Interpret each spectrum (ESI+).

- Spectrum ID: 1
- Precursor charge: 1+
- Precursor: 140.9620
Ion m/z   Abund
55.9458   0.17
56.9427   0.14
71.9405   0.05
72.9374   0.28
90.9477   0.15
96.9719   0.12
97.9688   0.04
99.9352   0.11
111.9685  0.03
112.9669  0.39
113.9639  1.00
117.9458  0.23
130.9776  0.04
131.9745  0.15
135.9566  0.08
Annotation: Likely inorganic or metal-containing ion. Retention time: 0.2 min.

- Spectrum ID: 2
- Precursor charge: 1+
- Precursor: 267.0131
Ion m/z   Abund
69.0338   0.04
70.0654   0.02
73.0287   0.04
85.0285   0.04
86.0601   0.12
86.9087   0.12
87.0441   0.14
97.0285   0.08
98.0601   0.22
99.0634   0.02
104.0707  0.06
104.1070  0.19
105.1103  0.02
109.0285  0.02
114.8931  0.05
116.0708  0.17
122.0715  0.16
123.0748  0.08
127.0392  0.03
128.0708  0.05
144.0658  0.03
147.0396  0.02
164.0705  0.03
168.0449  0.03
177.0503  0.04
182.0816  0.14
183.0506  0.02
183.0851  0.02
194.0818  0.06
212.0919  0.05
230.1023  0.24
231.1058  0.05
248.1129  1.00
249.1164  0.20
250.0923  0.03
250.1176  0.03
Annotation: Low-mass fragments fit 97.0285 C5H5O2+. Retention time: 0.2 min.

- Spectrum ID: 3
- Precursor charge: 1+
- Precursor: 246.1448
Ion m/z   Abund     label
70.0655   0.05      C4H8N+
72.0811   0.02
85.0649   0.03
86.0601   0.10      C4H8NO+
86.0965   1.00      C5H12N+
87.0554   0.26      C3H7N2O+
87.0998   0.05
88.0393   0.04
98.0601   0.03
99.0441   0.09      C5H7O2+
104.0530  0.06
104.0708  0.03
109.0650  0.02
112.0759  0.02
115.0504  0.18      C4H7N2O2+
116.0708  0.09      C5H10NO2+
124.0872  0.02
132.1023  0.65      C6H14NO2+
133.1056  0.04
140.0710  0.02
143.1182  0.14      C7H15N2O+
144.0813  0.02
156.1020  0.07      C8H14NO2+
166.0863  0.06      C9H12NO2+
167.1069  0.03
182.1180  0.02
184.0972  0.31      C9H14NO3+
185.1176  0.02
189.1238  0.18      C8H17N2O3+
201.1240  0.07      C9H17N2O3+
202.1079  0.09      C9H16NO4+
228.1234  0.04
Annotation: [M+H]+ of C10H19N3O4; a weak lead is Gly-Gly-Leu, CC(C)CC(NC(=O)CNC(=O)CN)C(=O)O or something close to it. Class: Carboxylic acids and derivatives. Retention time: 0.8 min.
Possible structures for C10H19N3O4 [M+H]+ (probability): 0.33 Gly-Gly-Leu, CC(C)CC(NC(=O)CNC(=O)CN)C(=O)O; 0.67 none of these

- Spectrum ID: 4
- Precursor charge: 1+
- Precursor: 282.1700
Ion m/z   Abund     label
55.0547   0.04      C4H7+
69.0702   0.01
70.0655   0.02      C4H8N+
73.0286   0.01
83.0493   0.02      C5H7O+
83.0605   0.13
84.0809   0.01
87.0441   0.18      C4H7O2+
88.0475   0.01
89.0598   0.07
101.0599  0.07      C5H9O2+
105.0700  0.02      C8H9+
133.0863  0.03
134.0967  0.04      C9H12N+
138.0553  0.01
140.0710  0.01
164.0706  0.01
165.1149  0.04      C10H15NO+•
166.0321  0.01
178.1228  0.01
181.0972  0.01
182.0816  0.02      C9H12NO3+
183.1132  0.20
196.1337  0.37      C11H18NO2+
197.1371  0.05
209.1051  0.02
220.1332  0.02      C13H18NO2+
239.1488  0.03
248.1279  0.01
249.0868  0.01
251.1519  0.02
264.1227  0.01
265.1179  0.01
266.0847  0.01
266.1386  0.07      C14H20NO4+
282.1700  1.00      C15H24NO4+ (precursor)
Annotation: The ion is C15H24NO4+. A better scan would help confirm this. Retention time: 0.9 min.

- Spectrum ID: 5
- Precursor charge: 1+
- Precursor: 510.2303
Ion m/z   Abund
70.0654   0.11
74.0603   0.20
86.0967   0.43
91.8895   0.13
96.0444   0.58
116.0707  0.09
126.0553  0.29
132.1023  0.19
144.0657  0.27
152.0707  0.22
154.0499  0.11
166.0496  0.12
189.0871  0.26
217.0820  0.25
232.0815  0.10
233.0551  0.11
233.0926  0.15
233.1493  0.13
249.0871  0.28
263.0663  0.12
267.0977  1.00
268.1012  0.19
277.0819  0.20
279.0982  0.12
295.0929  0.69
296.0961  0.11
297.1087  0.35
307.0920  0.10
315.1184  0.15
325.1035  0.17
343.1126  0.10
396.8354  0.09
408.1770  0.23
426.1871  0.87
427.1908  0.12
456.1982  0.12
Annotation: Neutral losses: 3 H2O to 456.1982. Low-mass fragments fit 154.0499 C7H8NO3+, 152.0707 C8H10NO2+, 144.0657 C6H10NO3+, 132.1023 C6H14NO2+, 126.0553 C6H8NO2+, 116.0707 C5H10NO2+, 96.0444 C5H6NO+, 86.0967 C5H12N+, 74.0603 C3H8NO+, 70.0654 C4H8N+. Possible markers: 86.0967 (leucine or isoleucine immonium). Retention time: 1.0 min.

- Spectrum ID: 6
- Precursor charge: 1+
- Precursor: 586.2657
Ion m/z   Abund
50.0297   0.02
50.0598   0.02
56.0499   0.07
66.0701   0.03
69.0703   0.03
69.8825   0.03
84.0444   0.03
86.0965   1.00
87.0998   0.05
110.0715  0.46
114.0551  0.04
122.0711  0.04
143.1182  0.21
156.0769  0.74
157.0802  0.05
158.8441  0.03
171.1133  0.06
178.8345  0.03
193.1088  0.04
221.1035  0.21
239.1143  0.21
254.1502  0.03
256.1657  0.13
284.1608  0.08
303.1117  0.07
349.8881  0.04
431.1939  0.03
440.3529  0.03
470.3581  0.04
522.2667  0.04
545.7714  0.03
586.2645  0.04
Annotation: Low-mass fragments fit 171.1133 C8H15N2O2+, 156.0769 C6H10N3O2+, 143.1182 C7H15N2O+, 110.0715 C5H8N3+, 86.0965 C5H12N+, 56.0499 C3H6N+. Possible markers: 110.0715 (histidine immonium), 86.0965 (leucine or isoleucine immonium). Retention time: 1.0 min.

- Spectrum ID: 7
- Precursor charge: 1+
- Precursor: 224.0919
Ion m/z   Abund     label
55.0547   0.09      C4H7+
70.0654   0.04
73.0287   0.05      C3H5O2+
81.0337   0.04
83.0493   0.05      C5H7O+
87.0441   0.11      C4H7O2+
89.0597   0.04
101.0598  0.19      C5H9O2+
109.0650  0.04      C7H9O+
111.0806  0.10      C7H11O+
113.9639  0.05
120.0811  0.06      C8H10N+
121.1013  0.07      C9H13+
124.0760  0.29      C7H10NO+
126.0550  0.11      C6H8NO2+
136.0762  0.07      C8H10NO+
137.9646  0.09
139.1122  0.10
141.9587  0.04
147.1171  0.05
149.0963  0.06      C10H13O+
150.0915  0.31      C9H12NO+
155.9749  0.15
160.0757  0.05      C10H10NO+
161.1073  0.07
165.0547  0.04      C9H9O3+
166.1228  0.25
167.1262  0.05
177.9568  0.09
178.0865  1.00      C10H12NO2+
179.0897  0.11
196.0971  0.09      C10H14NO3+
200.9729  0.11
206.0810  0.06      C11H12NO3+
207.1130  0.22
224.0915  0.11      C11H14NO4+ (precursor)
Annotation: Ion C11H14NO4+, likely [M+H]+ of C11H13NO4; structure open. Retention time: 1.1 min.

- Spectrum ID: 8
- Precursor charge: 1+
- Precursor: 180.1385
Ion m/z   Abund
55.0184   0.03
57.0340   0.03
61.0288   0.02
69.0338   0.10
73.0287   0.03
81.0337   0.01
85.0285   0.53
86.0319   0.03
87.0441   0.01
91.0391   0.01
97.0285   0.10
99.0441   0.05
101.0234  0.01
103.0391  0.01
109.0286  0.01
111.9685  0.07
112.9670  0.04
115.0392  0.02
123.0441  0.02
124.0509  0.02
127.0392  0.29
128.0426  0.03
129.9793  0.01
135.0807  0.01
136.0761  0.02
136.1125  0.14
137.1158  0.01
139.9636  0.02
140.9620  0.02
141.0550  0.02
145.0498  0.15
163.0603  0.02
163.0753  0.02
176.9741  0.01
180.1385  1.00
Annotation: Low-mass fragments fit 136.1125 C9H14N+, 69.0338 C4H5O+, 57.0340 C3H5O+, 55.0184 C3H3O+. Retention time: 1.1 min.

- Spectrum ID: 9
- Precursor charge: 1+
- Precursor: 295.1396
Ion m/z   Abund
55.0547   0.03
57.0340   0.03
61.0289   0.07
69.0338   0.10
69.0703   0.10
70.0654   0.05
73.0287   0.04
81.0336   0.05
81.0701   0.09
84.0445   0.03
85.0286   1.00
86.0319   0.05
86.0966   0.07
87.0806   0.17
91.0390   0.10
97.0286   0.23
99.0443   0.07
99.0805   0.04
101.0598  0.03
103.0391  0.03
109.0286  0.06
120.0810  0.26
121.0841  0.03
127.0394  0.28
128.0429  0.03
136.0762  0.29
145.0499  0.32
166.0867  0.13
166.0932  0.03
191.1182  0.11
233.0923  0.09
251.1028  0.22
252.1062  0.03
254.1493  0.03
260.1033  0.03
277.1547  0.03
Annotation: Low-mass fragments fit 166.0867 C9H12NO2+, 145.0499 C6H9O4+, 136.0762 C8H10NO+, 120.0810 C8H10N+, 99.0443 C5H7O2+, 91.0390 C3H7O3+, 87.0806 C5H11O+, 86.0966 C5H12N+, 85.0286 C4H5O2+, 81.0701 C6H9+, 70.0654 C4H8N+, 69.0703 C5H9+, 69.0338 C4H5O+, 61.0289 C2H5O2+. Possible markers: 136.0762 (tyrosine immonium), 120.0810 (phenylalanine immonium). Formula candidates: C13H19N4O4+ 0.16. Retention time: 1.7 min.

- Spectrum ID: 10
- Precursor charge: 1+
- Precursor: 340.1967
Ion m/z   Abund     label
67.0547   0.16      C5H7+
69.0702   0.09      C5H9+
70.0654   0.14      C4H8N+
71.0495   0.51      C4H7O+
72.0145   0.06
73.0288   0.08      C3H5O2+
81.0701   0.20      C6H9+
84.0446   0.08      C4H6NO+
84.0811   0.10      C5H10N+
85.0286   0.06      C4H5O2+
85.0649   0.10      C5H9O+
86.0966   0.11      C5H12N+
87.0442   0.21      C4H7O2+
91.8872   0.09
116.0706  0.09      C5H10NO2+
116.8950  0.06
123.1172  0.13      C9H15+
139.0872  0.06
141.1278  1.00      C9H17O+
142.1310  0.18
159.1381  0.28      C9H19O2+
164.1180  0.07
177.1489  0.26      C9H21O3+
183.0773  0.10
219.1368  0.08
234.1128  0.09
Annotation: Best ion formula, uncertain: C14H30NO8+. Retention time: 1.7 min.

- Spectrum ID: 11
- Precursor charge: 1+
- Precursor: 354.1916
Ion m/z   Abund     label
56.0500   0.03      C3H6N+
70.0654   0.12      C4H8N+
72.0812   0.02      C4H10N+
74.0967   0.04      C4H12N+
84.0809   0.06      C5H10N+
86.0964   0.06      C5H12N+
87.0441   0.13      C4H7O2+
90.0522   0.02
93.0700   0.02      C7H9+
101.0597  0.03      C5H9O2+
107.0492  0.06      C7H7O+
110.0601  0.03      C6H8NO+
112.0758  0.08      C6H10NO+
116.0707  0.03      C5H10NO2+
127.0395  0.04      C6H7O3+
136.0759  0.02      C8H10NO+
140.0710  0.05      C7H10NO2+
144.9731  0.02
150.0907  0.03      C9H12NO+
152.0710  0.02      C8H10NO2+
157.0859  0.03      C8H13O3+
184.0971  0.04      C9H14NO3+
196.0971  0.03      C10H14NO3+
204.1391  0.04      C13H18NO+
207.1131  0.04
210.1124  0.03      C11H16NO3+
216.0828  0.02
232.1333  0.06      C14H18NO2+
242.0475  0.03
250.1433  0.09      C14H20NO3+
268.1542  0.15      C14H22NO4+
269.1576  0.03
280.7454  0.03
297.8224  0.03
309.1814  0.05
354.1910  1.00      C18H28NO6+ (precursor)
Annotation: Best ion formula, uncertain: C18H28NO6+. Retention time: 1.9 min.
Possible structures for C18H27NO6 [M+H]+ (probability): 0.21 COC1COC(=O)C2CCCN2C(=O)C(C)COC(=O)CC=CC1C; 0.06 O=C(O)CCCN1CCOCCOc2ccccc2OCCOCC1; 0.06 COC1COC(=O)C(C)COC(=O)C2CCCN2C(=O)CC=CC1C; 0.67 none of these

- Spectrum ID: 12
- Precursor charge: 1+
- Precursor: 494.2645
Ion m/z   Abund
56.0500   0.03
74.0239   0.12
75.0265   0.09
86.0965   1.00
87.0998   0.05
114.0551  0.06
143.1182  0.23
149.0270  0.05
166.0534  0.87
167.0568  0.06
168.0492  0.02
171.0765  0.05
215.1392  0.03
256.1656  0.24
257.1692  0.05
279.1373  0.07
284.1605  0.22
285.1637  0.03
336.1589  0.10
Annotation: Low-mass fragments fit 143.1182 C7H15N2O+, 114.0551 C5H8NO2+, 86.0965 C5H12N+, 74.0239 C2H4NO2+. Possible markers: 86.0965 (leucine or isoleucine immonium). Retention time: 1.9 min.

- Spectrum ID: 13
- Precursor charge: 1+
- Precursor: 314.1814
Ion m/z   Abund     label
70.0655   0.27
72.0811   0.08
84.0809   0.14
86.0966   0.26
87.0442   0.81      C4H7O2+
89.0598   0.75      C4H9O2+
90.0550   0.11
103.0391  1.00      C4H7O3+
104.0423  0.08
116.0708  0.47
131.0706  0.24      C6H11O3+
133.0863  0.32      C6H13O3+
147.0655  0.08      C6H11O4+
149.0599  0.21      C9H9O2+
163.0963  0.06      C7H15O4+
173.1288  0.25
175.0969  0.24
177.1125  0.13      C8H17O4+
177.1389  0.12
182.1545  0.08      C11H20NO+
196.0973  0.07      C10H14NO3+
197.1291  0.15
219.1494  0.42
223.1445  0.07
233.1653  0.12
235.1441  0.06
237.1600  0.52
243.1494  0.10
249.1604  0.11
251.1495  0.14      C11H23O6+
261.1599  0.59
267.1711  0.08
279.1440  0.08      C12H23O7+
279.1706  0.60
297.1552  0.25      C12H25O8+
297.1810  0.56
Annotation: Best ion formula, uncertain: C12H28NO8+. The call may need more than this one scan. Retention time: 2.0 min.

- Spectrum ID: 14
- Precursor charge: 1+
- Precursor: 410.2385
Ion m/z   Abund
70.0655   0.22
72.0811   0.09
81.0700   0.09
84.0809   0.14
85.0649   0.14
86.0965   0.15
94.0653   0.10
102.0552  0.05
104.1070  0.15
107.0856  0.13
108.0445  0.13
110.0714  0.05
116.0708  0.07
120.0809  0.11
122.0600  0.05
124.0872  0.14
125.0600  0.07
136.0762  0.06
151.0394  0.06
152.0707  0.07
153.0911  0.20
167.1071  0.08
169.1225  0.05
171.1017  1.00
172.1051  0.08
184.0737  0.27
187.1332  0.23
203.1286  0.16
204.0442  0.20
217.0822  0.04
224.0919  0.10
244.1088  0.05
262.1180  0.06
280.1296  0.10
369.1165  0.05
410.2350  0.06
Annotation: Formula candidates: C18H36NO9+ 0.81. Assuming C18H36NO9+: fragments: 224.0919 C11H14NO4+, 203.1286 C10H19O4+, 187.1332 C10H19O3+, 171.1017 C9H15O3+, 169.1225 C10H17O2+, 167.1071 C10H15O2+, 153.0911 C9H13O2+, 152.0707 C8H10NO2+, 151.0394 C8H7O3+, 125.0600 C7H9O2+, 107.0856 C8H11+, 85.0649 C5H9O+, 81.0700 C6H9+. Retention time: 2.0 min.

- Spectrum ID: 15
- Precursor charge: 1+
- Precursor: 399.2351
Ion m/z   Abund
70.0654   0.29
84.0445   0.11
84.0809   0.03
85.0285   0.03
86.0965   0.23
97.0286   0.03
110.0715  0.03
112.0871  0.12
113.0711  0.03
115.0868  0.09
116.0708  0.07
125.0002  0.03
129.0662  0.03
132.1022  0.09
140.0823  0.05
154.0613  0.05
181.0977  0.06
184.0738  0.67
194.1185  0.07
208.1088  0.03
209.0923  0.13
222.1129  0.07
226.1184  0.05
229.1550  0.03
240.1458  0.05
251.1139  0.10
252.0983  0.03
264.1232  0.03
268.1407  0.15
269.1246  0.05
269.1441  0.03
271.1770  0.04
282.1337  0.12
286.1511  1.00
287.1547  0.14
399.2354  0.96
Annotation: Likely magnesium adduct ion: MgC18H35N2O6+. Retention time: 2.1 min.

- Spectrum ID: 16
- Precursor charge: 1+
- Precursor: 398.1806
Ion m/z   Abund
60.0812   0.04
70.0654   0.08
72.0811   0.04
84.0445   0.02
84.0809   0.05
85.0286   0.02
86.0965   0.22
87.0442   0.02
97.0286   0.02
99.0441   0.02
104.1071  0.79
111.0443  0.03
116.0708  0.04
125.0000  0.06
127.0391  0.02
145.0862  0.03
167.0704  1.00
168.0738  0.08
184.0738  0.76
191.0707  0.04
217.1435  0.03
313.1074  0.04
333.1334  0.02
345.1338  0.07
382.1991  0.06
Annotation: Formula candidates: C19H28NO8+ 0.74. Assuming C19H28NO8+: fragment formulas: 345.1338 C19H21O6+, 167.0704 C9H11O3+. Retention time: 2.2 min.

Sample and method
Sample origin: Homo sapiens
Mass spectrometer: Q Exactive
Study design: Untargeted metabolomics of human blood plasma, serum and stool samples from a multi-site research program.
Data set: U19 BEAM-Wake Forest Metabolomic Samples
